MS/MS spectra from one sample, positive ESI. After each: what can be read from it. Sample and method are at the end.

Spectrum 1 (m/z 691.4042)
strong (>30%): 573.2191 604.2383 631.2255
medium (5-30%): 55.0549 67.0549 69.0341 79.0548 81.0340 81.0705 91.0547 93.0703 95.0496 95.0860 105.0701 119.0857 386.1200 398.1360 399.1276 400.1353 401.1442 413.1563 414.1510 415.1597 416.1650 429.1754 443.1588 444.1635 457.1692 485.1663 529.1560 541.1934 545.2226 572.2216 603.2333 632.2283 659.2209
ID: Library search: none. Formula: undetermined. By mass alone: 119.0857 C9H11+, 105.0701 C8H9+, 95.0860 C7H11+, 95.0496 C6H7O+, 93.0703 C7H9+, 91.0547 C7H7+, 81.0705 C6H9+, 81.0340 C5H5O+, 79.0548 C6H7+, 69.0341 C4H5O+, 67.0549 C5H7+, 55.0549 C4H7+. RT 934 s.

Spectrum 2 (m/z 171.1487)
strong (>30%): 72.0450 [C3H6NO+ (loss of C6H13N)] 89.0714 [C3H9N2O+ (loss of C6H10)] 171.1491 [C9H19N2O+ precursor]
medium (5-30%): 55.0549 [C4H7+ (loss of C5H12N2O)] 83.0861 [C6H11+ (loss of C3H8N2O)]
weak (<5%): 59.0610 72.0814
ID: C9H19N2O+; most likely C9H18N2O as [M+H]+. No structure assigned. RT 925 s.
Candidates for C9H18N2O [M+H]+, with the chance of each: 28% 3-Cyclohexyl-1,1-dimethylurea, CN(C)C(=O)NC1CCCCC1; 72% other

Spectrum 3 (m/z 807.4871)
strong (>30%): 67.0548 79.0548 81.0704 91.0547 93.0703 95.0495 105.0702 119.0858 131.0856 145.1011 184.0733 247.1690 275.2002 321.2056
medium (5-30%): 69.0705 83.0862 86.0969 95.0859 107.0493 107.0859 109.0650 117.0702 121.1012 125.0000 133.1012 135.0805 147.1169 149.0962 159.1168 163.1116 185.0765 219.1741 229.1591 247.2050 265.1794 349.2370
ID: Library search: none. Formula: undetermined. By mass alone: 159.1168 C12H15+, 149.0962 C10H13O+, 147.1169 C11H15+, 145.1011 C11H13+, 135.0805 C9H11O+, 133.1012 C10H13+, 131.0856 C10H11+, 121.1012 C9H13+, 119.0858 C9H11+, 117.0702 C9H9+, 109.0650 C7H9O+, 107.0859 C8H11+, 107.0493 C7H7O+, 105.0702 C8H9+, 95.0859 C7H11+, 95.0495 C6H7O+, 93.0703 C7H9+, 91.0547 C7H7+, 86.0969 C5H12N+, 83.0862 C6H11+, 81.0704 C6H9+, 79.0548 C6H7+, 69.0705 C5H9+, 67.0548 C5H7+. Possible markers: 91.0547 (benzyl or tropylium). RT 933 s.

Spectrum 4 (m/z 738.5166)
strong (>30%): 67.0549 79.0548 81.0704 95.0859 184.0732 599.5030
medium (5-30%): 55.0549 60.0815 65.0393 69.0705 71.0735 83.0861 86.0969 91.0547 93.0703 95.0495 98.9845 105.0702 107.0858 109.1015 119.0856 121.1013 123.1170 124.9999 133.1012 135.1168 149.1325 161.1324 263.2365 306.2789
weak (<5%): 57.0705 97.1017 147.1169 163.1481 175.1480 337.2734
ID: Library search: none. Formula: undetermined. By mass alone: 161.1324 C12H17+, 149.1325 C11H17+, 135.1168 C10H15+, 133.1012 C10H13+, 123.1170 C9H15+, 121.1013 C9H13+, 119.0856 C9H11+, 109.1015 C8H13+, 107.0858 C8H11+, 105.0702 C8H9+, 95.0859 C7H11+, 95.0495 C6H7O+, 93.0703 C7H9+, 91.0547 C7H7+, 86.0969 C5H12N+, 83.0861 C6H11+, 81.0704 C6H9+, 79.0548 C6H7+, 69.0705 C5H9+, 67.0549 C5H7+, 65.0393 C5H5+, 60.0815 C3H10N+, 55.0549 C4H7+. Possible markers: 91.0547 (benzyl or tropylium). RT 927 s.

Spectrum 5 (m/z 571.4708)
strong (>30%): 55.0549 [C4H7+] 57.0705 [C4H9+] 67.0549 [C5H7+] 69.0705 [C5H9+] 79.0548 [C6H7+] 81.0704 [C6H9+] 83.0861 [C6H11+] 91.0547 [C7H7+] 93.0703 [C7H9+] 95.0859 [C7H11+] 97.1015 [C7H13+] 105.0702 [C8H9+] 107.0858 [C8H11+] 121.1013 [C9H13+] 399.1451
medium (5-30%): 65.0392 [C5H5+] 71.0862 [C5H11+] 95.0496 [C6H7O+] 109.1014 [C8H13+] 111.1171 [C8H15+] 117.0701 [C9H9+] 119.0857 [C9H11+] 131.0855 [C10H11+] 133.1012 [C10H13+] 135.1168 [C10H15+] 145.1012 [C11H13+] 383.1130 384.1214 385.1286 397.1297 398.1372 400.1527 412.1532 413.1607 427.1404 539.1921
ID: Best ion formula, uncertain: C37H63O4+. RT 935 s.

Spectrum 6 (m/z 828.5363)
strong (>30%): 86.0969 [C5H12N+] 125.0000 [C2H6O4P+] 184.0733 [C5H15NO4P+]
medium (5-30%): 60.0814 [C3H10N+] 71.0736 98.9846 [H4O4P+]
weak (<5%): 104.1073
ID: Best ion formula, uncertain: C44H79NO11P+. RT 926 s.

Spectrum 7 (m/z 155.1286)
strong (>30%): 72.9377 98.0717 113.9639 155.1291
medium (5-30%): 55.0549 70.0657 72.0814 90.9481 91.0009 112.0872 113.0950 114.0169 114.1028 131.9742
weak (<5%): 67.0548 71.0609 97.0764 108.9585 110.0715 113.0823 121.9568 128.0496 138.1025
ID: Ion formula C7H15N4+; adduct and structure open. Some main peaks are unassigned, so the spectrum may be mixed. RT 931 s.

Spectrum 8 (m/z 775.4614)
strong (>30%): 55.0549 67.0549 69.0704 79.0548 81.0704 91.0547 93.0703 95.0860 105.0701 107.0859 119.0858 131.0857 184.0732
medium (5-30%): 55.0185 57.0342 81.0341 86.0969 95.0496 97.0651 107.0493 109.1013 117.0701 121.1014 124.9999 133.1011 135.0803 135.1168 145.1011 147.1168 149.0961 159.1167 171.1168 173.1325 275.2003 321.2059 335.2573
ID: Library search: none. Formula: undetermined. By mass alone: 173.1325 C13H17+, 171.1168 C13H15+, 149.0961 C10H13O+, 147.1168 C11H15+, 145.1011 C11H13+, 135.1168 C10H15+, 133.1011 C10H13+, 131.0857 C10H11+, 121.1014 C9H13+, 119.0858 C9H11+, 117.0701 C9H9+, 109.1013 C8H13+, 107.0859 C8H11+, 107.0493 C7H7O+, 105.0701 C8H9+, 97.0651 C6H9O+, 95.0860 C7H11+, 95.0496 C6H7O+, 93.0703 C7H9+, 91.0547 C7H7+, 86.0969 C5H12N+, 81.0704 C6H9+, 81.0341 C5H5O+, 79.0548 C6H7+, 69.0704 C5H9+, 67.0549 C5H7+, 57.0342 C3H5O+, 55.0549 C4H7+, 55.0185 C3H3O+. Possible markers: 91.0547 (benzyl or tropylium). RT 927 s.

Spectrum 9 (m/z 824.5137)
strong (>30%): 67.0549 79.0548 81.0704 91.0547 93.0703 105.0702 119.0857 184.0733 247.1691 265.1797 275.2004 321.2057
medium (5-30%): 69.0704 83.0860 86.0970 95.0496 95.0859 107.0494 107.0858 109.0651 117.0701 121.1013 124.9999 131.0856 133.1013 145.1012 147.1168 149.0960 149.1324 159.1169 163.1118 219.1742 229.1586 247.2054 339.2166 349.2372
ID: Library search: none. Formula: undetermined. By mass alone: 159.1169 C12H15+, 149.1324 C11H17+, 147.1168 C11H15+, 145.1012 C11H13+, 133.1013 C10H13+, 131.0856 C10H11+, 121.1013 C9H13+, 119.0857 C9H11+, 117.0701 C9H9+, 109.0651 C7H9O+, 107.0858 C8H11+, 107.0494 C7H7O+, 105.0702 C8H9+, 95.0859 C7H11+, 95.0496 C6H7O+, 93.0703 C7H9+, 91.0547 C7H7+, 86.0970 C5H12N+, 83.0860 C6H11+, 81.0704 C6H9+, 79.0548 C6H7+, 69.0704 C5H9+, 67.0549 C5H7+. Possible markers: 91.0547 (benzyl or tropylium). RT 934 s.

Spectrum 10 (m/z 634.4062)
strong (>30%): 67.0549 [C5H7+] 493.3884
medium (5-30%): 55.0549 [C4H7+] 57.0705 [C4H9+] 69.0706 [C5H9+] 71.0862 [C5H11+] 79.0548 [C6H7+] 81.0341 [C5H5O+] 81.0704 [C6H9+] 83.0497 [C5H7O+] 83.0860 [C6H11+] 85.1017 [C6H13+] 91.0547 [C7H7+] 93.0703 [C7H9+] 95.0496 [C6H7O+] 95.0860 [C7H11+] 97.0651 [C6H9O+] 97.1016 [C7H13+] 105.0701 [C8H9+] 107.0860 [C8H11+] 119.0857 [C9H11+] 121.1014 [C9H13+] 135.1168 [C10H15+] 145.1011 [C11H13+] 163.1117 [C11H15O+] 181.1224 [C11H17O2+] 224.1644 [C13H22NO2+] 239.2368 [C16H31O+] 255.1585 313.2736 [C19H37O3+] 378.1674 [C16H29NO7P+]
weak (<5%): 85.0652 109.1017 [C8H13+] 117.0702 [C9H9+] 157.1011 282.2794
ID: Ion formula C32H61NO9P+; adduct and structure open. RT 930 s.

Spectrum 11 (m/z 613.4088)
strong (>30%): 55.0549 [C4H7+] 67.0549 [C5H7+] 79.0548 [C6H7+] 81.0704 [C6H9+] 91.0547 [C7H7+] 93.0703 [C7H9+] 95.0860 [C7H11+] 105.0702 [C8H9+] 119.0857 [C9H11+] 131.0856 [C10H11+]
medium (5-30%): 69.0705 [C5H9+] 83.0861 [C6H11+] 95.0495 [C6H7O+] 97.0652 [C6H9O+] 107.0858 [C8H11+] 109.1015 [C8H13+] 117.0701 [C9H9+] 121.1013 [C9H13+] 123.1169 [C9H15+] 129.0699 [C10H9+] 133.1012 [C10H13+] 135.1168 [C10H15+] 143.0855 [C11H11+] 145.1011 [C11H13+] 147.1167 [C11H15+] 149.1324 [C11H17+] 157.1011 [C12H13+] 159.1168 [C12H15+] 161.1324 [C12H17+] 171.1167 [C13H15+] 173.1324 [C13H17+] 187.1479 [C14H19+] 259.2052 261.2209 335.2575 337.2733
ID: Best ion formula, uncertain: C37H57O7+. This ion alone may not settle the call. RT 926 s.

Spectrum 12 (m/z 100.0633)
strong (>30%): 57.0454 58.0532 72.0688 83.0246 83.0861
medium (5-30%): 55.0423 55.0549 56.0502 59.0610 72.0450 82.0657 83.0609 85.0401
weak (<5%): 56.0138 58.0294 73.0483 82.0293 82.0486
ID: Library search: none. Formula: undetermined. Precursor loses CO to 72.0688, C2H2O to 58.0532. By mass alone: 85.0401 C3H5N2O+, 83.0609 C4H7N2+, 72.0450 C3H6NO+, 59.0610 C2H7N2+, 57.0454 C2H5N2+, 56.0502 C3H6N+, 55.0549 C4H7+. RT 933 s.

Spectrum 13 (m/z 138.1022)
strong (>30%): 111.0556 138.1026 [C7H12N3+ precursor]
medium (5-30%): 54.0345 [C3H4N+ (loss of C4H8N2)] 55.9350 56.0502 [C3H6N+ (loss of C4H6N2)] 68.0502 [C4H6N+ (loss of C3H6N2)] 69.0453 [C3H5N2+ (loss of C4H7N)] 70.0293 70.0657 [C4H8N+ (loss of C3H4N2)] 80.0500 [C5H6N+ (loss of C2H6N2)] 81.0453 [C4H5N2+ (loss of C3H7N)] 82.0656 [C5H8N+ (loss of C2H4N2)] 83.0610 [C4H7N2+ (loss of C3H5N)] 93.0451 [C5H5N2+ (loss of C2H7N)] 94.0656 [C6H8N+ (loss of CH4N2)] 95.0608 [C5H7N2+ (loss of C2H5N)] 96.0560 [C4H6N3+ (loss of C3H6)] 96.0813 [C6H10N+ (loss of CH2N2)] 97.0400 97.0763 [C5H9N2+ (loss of C2H3N)] 98.0479 110.0715 [C5H8N3+ (loss of C2H4)] 120.0559 121.0763 [C7H9N2+ (loss of NH3)] 128.9510
weak (<5%): 53.0174 56.0376 67.0297 [C3H3N2+ (loss of C4H9N)] 79.0549 [C6H7+ (loss of CH5N3)] 81.0578 101.9616 110.0603 111.0068 111.0918 [C6H11N2+ (loss of HCN)] 121.0399
ID: Ion formula C7H12N3+; adduct and structure open. RT 933 s.

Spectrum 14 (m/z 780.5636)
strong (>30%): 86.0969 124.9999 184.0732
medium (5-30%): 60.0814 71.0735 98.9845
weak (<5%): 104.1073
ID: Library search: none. Formula: undetermined. By mass alone: 86.0969 C5H12N+, 60.0814 C3H10N+. RT 930 s.

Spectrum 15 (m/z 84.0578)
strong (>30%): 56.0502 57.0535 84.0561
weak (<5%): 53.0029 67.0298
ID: C3H6N3+; most likely C3H5N3 as [M+H]+. No structure assigned. RT 933 s.

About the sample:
Organism: Arabidopsis thaliana
Instrument: Q Exactive
Preparation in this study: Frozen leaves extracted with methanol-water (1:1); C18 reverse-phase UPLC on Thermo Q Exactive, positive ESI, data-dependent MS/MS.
Treatment: wounding
Extract: methanol-water (1:1)
Setting: far-red enriched light
Material: leaves
Genotype: sulfotransferase 2a mutant
Time: 3 h after wounding
Method: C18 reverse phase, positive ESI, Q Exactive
Data set: Athaliana WT mutant 0-6h positive mode
